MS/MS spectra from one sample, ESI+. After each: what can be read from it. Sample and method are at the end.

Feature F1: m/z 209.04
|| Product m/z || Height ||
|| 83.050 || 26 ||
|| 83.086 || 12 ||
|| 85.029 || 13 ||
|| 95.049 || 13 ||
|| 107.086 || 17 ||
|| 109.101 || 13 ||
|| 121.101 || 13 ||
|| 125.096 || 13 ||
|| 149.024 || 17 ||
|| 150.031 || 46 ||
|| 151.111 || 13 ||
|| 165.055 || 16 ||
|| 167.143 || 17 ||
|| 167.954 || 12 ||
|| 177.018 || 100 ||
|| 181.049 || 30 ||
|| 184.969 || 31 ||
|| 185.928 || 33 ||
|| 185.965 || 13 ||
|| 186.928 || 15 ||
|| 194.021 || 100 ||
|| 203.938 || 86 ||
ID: Small ions: 95.049 C6H7O+, 83.050 C5H7O+. No formula scored well. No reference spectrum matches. Elutes at 1.9 min.

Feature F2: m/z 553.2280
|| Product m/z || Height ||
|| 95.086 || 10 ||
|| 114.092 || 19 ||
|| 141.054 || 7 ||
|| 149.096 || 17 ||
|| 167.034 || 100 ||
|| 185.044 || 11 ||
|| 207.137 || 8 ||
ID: Small ions: 149.096 C10H13O+, 141.054 C7H9O3+, 114.092 C6H12NO+, 95.086 C7H11+. No formula scored well. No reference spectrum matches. Elutes at 2.3 min.

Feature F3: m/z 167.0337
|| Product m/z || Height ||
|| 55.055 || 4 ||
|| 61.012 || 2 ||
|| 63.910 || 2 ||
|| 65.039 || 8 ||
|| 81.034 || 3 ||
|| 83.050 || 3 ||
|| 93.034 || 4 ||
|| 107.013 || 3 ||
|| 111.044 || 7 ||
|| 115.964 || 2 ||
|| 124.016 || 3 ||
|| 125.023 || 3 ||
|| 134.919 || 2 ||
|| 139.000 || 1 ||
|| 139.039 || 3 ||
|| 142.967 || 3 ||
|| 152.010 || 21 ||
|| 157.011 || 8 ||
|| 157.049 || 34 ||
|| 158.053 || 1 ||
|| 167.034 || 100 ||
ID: Small ions: 139.039 C7H7O3+, 125.023 C6H5O3+, 111.044 C6H7O2+, 93.034 C6H5O+, 83.050 C5H7O+, 81.034 C5H5O+, 65.039 C5H5+. No formula scored well. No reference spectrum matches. Elutes at 2.8 min.

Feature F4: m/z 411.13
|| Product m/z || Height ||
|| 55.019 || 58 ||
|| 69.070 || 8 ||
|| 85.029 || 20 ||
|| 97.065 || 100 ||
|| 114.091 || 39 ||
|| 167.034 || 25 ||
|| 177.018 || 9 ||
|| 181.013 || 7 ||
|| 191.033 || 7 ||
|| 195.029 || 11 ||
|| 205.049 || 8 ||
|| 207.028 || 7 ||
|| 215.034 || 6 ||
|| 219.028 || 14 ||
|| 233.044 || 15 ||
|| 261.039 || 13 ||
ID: Small ions: 114.091 C6H12NO+, 97.065 C6H9O+, 85.029 C4H5O2+, 69.070 C5H9+. No formula scored well. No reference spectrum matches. Elutes at 2.8 min.

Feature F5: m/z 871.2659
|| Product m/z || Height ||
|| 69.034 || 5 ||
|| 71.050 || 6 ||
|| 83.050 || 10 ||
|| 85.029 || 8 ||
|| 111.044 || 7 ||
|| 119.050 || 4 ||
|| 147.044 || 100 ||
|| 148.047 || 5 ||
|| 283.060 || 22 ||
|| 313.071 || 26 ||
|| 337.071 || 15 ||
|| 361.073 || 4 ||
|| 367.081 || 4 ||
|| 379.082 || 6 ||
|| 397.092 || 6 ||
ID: Small ions: 111.044 C6H7O2+, 85.029 C4H5O2+, 83.050 C5H7O+. No formula scored well. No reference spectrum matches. Elutes at 2.7 min.

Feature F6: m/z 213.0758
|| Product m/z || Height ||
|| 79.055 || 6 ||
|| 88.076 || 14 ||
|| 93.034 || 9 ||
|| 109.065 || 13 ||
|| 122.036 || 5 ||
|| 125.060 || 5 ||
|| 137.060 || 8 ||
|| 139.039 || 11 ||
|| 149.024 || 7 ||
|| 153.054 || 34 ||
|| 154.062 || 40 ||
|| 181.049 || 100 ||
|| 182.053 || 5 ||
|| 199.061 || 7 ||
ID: Small ions: 153.054 C8H9O3+, 139.039 C7H7O3+, 125.060 C7H9O2+, 109.065 C7H9O+, 93.034 C6H5O+, 79.055 C6H7+. No formula scored well. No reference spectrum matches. Elutes at 2.8 min.

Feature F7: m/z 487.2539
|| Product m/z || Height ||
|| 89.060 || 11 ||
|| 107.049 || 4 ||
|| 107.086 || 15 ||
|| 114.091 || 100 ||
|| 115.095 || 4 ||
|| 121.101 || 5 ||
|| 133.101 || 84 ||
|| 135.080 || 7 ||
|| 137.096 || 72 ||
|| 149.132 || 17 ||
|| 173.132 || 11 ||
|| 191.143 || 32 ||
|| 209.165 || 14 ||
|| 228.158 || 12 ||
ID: Small ions: 149.132 C11H17+, 137.096 C9H13O+, 135.080 C9H11O+, 133.101 C10H13+, 114.091 C6H12NO+, 107.086 C8H11+, 89.060 C4H9O2+. No formula scored well. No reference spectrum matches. Elutes at 2.7 min.

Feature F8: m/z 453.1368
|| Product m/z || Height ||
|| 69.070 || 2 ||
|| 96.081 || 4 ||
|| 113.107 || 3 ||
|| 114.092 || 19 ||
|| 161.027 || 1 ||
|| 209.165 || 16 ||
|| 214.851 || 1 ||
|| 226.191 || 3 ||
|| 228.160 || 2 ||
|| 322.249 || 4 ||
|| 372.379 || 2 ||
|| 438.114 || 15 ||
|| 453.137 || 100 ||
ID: Small ions: 114.092 C6H12NO+, 113.107 C6H13N2+, 96.081 C6H10N+, 69.070 C5H9+. No formula scored well. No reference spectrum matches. Elutes at 1.8 min.

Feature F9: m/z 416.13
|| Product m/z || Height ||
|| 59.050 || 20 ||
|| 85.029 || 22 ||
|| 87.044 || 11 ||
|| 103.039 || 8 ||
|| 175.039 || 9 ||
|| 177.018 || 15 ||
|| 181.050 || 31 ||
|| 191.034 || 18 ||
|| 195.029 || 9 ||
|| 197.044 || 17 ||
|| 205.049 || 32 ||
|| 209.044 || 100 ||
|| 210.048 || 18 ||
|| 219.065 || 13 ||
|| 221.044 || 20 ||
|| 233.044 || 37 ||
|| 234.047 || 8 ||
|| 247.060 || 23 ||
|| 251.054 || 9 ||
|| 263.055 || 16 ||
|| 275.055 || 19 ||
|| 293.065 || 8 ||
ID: Small ions: 103.039 C4H7O3+, 87.044 C4H7O2+, 85.029 C4H5O2+. No formula scored well. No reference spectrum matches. Elutes at 1.8 min.

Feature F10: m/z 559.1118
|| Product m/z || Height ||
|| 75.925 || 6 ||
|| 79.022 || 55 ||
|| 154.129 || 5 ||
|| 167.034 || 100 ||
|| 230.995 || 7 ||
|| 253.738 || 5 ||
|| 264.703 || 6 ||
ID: No formula scored well. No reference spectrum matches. Elutes at 1.8 min.

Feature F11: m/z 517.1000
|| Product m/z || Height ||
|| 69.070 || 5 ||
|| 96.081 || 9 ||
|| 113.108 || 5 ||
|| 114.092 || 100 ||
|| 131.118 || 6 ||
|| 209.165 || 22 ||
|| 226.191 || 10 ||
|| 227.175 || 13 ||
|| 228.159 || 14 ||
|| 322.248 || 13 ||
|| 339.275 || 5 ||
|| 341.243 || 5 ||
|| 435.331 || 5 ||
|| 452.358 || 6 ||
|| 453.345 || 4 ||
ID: Small ions: 131.118 C6H15N2O+, 114.092 C6H12NO+, 96.081 C6H10N+, 69.070 C5H9+. No formula scored well. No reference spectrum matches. Elutes at 2.1 min.

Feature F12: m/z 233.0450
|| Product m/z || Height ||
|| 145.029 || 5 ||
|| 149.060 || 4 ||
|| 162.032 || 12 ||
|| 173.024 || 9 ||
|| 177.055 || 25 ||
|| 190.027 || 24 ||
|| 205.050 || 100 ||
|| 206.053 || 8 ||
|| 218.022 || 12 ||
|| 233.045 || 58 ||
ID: No formula scored well. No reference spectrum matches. Elutes at 1.2 min.

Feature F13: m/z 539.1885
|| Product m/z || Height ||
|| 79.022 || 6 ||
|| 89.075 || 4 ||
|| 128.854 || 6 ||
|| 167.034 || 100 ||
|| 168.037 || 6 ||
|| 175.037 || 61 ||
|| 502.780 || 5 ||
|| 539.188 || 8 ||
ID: No formula scored well. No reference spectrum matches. Elutes at 1.8 min.

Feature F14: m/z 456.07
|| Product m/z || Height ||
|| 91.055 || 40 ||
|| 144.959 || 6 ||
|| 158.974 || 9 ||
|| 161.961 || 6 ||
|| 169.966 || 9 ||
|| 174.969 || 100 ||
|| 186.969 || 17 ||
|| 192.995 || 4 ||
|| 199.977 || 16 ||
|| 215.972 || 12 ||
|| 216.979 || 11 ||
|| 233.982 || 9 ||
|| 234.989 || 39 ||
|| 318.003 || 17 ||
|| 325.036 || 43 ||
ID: Likely inorganic or metal-containing ion. Confidence 0.80. Elutes at 1.6 min.

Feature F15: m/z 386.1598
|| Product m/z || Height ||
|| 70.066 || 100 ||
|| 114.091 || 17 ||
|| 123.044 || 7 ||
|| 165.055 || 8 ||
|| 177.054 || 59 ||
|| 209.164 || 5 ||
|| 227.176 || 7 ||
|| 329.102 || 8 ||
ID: Small ions: 123.044 C7H7O2+, 114.091 C6H12NO+, 70.066 C4H8N+. Often a marker: 70.066 (proline immonium); isomers are possible. No formula scored well. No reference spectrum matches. Elutes at 1.4 min.

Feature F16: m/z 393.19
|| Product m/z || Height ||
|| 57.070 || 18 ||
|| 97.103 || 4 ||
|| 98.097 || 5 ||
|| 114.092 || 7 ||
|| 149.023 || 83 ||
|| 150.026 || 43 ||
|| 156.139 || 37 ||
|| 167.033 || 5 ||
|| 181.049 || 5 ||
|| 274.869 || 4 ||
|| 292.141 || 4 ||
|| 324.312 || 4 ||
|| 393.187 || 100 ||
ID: Small ions: 156.139 C9H18NO+, 114.092 C6H12NO+, 98.097 C6H12N+, 57.070 C4H9+. No formula scored well. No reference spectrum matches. Elutes at 2.2 min.

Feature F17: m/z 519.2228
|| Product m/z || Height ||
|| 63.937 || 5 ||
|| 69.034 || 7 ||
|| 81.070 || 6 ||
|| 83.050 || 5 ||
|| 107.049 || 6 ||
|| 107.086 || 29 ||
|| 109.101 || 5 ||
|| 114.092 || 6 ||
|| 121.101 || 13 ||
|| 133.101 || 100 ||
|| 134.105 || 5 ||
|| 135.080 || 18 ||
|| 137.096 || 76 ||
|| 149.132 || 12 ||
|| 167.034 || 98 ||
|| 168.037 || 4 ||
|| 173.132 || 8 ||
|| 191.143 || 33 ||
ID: Small ions: 173.132 C13H17+, 149.132 C11H17+, 137.096 C9H13O+, 135.080 C9H11O+, 133.101 C10H13+, 114.092 C6H12NO+, 109.101 C8H13+, 107.086 C8H11+, 107.049 C7H7O+, 81.070 C6H9+, 69.034 C4H5O+. No formula scored well. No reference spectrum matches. Elutes at 2.8 min.

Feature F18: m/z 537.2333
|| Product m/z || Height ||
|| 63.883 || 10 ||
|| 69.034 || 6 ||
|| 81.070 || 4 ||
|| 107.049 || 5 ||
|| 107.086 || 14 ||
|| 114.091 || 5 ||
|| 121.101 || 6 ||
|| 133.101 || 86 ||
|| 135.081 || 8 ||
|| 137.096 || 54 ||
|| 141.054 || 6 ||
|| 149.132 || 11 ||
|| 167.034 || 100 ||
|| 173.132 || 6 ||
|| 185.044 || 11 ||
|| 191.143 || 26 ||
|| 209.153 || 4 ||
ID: Small ions: 173.132 C13H17+, 149.132 C11H17+, 141.054 C7H9O3+, 137.096 C9H13O+, 135.081 C9H11O+, 133.101 C10H13+, 114.091 C6H12NO+, 107.086 C8H11+, 107.049 C7H7O+, 69.034 C4H5O+. No formula scored well. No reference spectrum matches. Elutes at 2.8 min.

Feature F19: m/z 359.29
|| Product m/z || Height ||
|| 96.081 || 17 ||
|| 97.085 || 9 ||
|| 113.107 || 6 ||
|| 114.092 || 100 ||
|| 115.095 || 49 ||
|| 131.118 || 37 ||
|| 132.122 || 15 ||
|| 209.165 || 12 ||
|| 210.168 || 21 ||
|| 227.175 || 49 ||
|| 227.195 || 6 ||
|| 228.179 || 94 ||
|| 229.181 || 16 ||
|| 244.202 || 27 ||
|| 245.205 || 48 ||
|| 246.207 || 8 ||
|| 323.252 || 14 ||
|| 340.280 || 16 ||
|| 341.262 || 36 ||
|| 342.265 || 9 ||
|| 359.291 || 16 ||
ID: Small ions: 131.118 C6H15N2O+, 114.092 C6H12NO+, 113.107 C6H13N2+, 96.081 C6H10N+. No formula scored well. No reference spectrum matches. Elutes at 1.1 min.

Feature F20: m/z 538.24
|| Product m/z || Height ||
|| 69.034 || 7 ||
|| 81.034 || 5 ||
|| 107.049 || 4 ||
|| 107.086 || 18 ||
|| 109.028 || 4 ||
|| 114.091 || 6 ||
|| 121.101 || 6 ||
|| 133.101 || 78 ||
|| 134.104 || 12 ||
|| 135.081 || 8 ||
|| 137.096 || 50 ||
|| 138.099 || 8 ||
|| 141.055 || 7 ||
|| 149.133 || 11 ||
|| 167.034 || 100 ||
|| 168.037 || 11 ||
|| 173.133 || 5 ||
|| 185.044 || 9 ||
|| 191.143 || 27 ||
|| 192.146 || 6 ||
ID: Small ions: 149.133 C11H17+, 141.055 C7H9O3+, 137.096 C9H13O+, 135.081 C9H11O+, 133.101 C10H13+, 114.091 C6H12NO+, 107.086 C8H11+, 69.034 C4H5O+. No formula scored well. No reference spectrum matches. Elutes at 2.8 min.

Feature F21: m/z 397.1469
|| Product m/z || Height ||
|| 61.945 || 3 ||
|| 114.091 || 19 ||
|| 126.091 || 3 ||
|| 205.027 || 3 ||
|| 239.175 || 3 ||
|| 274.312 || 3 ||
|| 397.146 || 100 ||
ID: Small ions: 126.091 C7H12NO+, 114.091 C6H12NO+. No formula scored well. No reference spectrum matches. Elutes at 1.6 min.

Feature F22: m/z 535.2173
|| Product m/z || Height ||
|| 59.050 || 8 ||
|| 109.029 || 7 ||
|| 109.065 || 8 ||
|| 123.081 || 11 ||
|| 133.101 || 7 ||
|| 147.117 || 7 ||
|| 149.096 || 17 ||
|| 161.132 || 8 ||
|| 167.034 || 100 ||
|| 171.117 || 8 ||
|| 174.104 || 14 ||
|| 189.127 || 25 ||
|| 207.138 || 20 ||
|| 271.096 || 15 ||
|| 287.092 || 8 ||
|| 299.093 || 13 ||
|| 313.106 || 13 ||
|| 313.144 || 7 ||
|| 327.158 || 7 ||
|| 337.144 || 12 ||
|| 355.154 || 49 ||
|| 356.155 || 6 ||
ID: Small ions: 171.117 C13H15+, 161.132 C12H17+, 149.096 C10H13O+, 147.117 C11H15+, 133.101 C10H13+, 123.081 C8H11O+, 109.065 C7H9O+, 109.029 C6H5O2+. No formula scored well. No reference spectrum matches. Elutes at 2.3 min.

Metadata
Organism or sample type: Euphorbiaceae
Instrument: Q-Exactive Plus
Preparation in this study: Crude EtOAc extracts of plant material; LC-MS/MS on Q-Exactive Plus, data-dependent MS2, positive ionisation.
Method: Q-Exactive Plus, ddMS2, positive mode
Extract: ethyl acetate
Setting: New Caledonia
Material: plant crude extract
Dataset: New Caledonian Euphorbiaceae part2
Accession: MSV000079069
